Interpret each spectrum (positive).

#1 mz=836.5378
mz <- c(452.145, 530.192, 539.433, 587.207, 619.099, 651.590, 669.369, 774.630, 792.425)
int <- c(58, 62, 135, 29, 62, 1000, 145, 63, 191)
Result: Ion formula C46H79NO10P+; adduct and structure open. A better scan would help confirm this. It comes off at 925 s.

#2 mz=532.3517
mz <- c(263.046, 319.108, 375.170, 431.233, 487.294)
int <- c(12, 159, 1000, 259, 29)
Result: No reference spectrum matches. Tentative formulas, best first: C31H51NO4P+, score 0.75. The first would be C31H50NO4P as [M+H]+. Assuming C31H51NO4P+: fragment formulas: 431.233 C25H36O4P+, 375.170 C21H28O4P+. It comes off at 1083 s.

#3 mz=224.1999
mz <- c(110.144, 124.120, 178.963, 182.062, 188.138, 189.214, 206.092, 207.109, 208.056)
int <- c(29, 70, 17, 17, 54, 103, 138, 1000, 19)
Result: Ion formula probably C14H26NO+. Much of the strong signal is not assigned to this ion. It comes off at 989 s.

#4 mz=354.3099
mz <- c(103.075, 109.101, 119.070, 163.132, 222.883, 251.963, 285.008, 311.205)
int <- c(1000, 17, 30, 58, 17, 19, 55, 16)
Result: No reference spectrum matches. Tentative formulas, best first: C20H40N3O2+, score 0.37. Low-mass fragments fit 103.075 C5H11O2+. It comes off at 913 s.

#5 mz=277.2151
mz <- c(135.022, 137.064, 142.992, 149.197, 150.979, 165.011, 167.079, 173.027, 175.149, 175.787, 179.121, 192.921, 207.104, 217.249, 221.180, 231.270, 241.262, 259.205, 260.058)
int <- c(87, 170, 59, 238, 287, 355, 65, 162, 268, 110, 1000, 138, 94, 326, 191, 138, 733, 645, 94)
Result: Ion formula probably C18H29O2+. This ion alone may not settle the call. Much of the strong signal is not assigned to this ion. It comes off at 1091 s.

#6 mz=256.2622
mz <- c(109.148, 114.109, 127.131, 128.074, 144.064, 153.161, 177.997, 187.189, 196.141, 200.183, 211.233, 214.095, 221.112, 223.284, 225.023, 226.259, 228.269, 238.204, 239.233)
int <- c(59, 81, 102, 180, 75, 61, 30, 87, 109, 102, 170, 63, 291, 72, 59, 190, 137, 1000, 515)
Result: Ion formula probably C16H34NO+. Much of the strong signal is not assigned to this ion. It comes off at 1007 s.

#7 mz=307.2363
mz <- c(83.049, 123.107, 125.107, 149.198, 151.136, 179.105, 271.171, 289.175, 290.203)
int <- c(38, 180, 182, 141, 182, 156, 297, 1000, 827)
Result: Likely formula C18H30N2O2 ([M+H]+, ion C18H31N2O2+). Much of the strong signal is not assigned to this ion. It comes off at 843 s.

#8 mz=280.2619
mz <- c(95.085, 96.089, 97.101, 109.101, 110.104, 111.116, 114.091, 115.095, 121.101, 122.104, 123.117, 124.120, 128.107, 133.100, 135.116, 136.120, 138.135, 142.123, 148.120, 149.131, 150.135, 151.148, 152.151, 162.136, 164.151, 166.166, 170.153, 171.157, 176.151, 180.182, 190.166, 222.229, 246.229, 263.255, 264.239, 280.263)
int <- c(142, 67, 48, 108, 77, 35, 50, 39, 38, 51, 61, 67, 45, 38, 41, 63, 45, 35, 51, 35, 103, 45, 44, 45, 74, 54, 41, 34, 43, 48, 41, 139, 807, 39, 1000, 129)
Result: Ion formula C18H34NO+; adduct and structure open. A better scan would help confirm this. Much of the strong signal is not assigned to this ion. It comes off at 806 s.

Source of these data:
Sample origin: Mus musculus
Instrument: LTQ Orbitrap Velos
Study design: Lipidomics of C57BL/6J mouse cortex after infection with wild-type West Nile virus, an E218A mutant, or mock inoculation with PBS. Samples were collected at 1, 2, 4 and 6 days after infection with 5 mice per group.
Sample: material: brain cortex; time: 4 days; strain: C57BL/6J; treatment: wild-type West Nile virus; extract: MPLEx chloroform/methanol, lipid phase; method: LC-MS/MS lipidomics, positive mode, C18 150 mm
Study: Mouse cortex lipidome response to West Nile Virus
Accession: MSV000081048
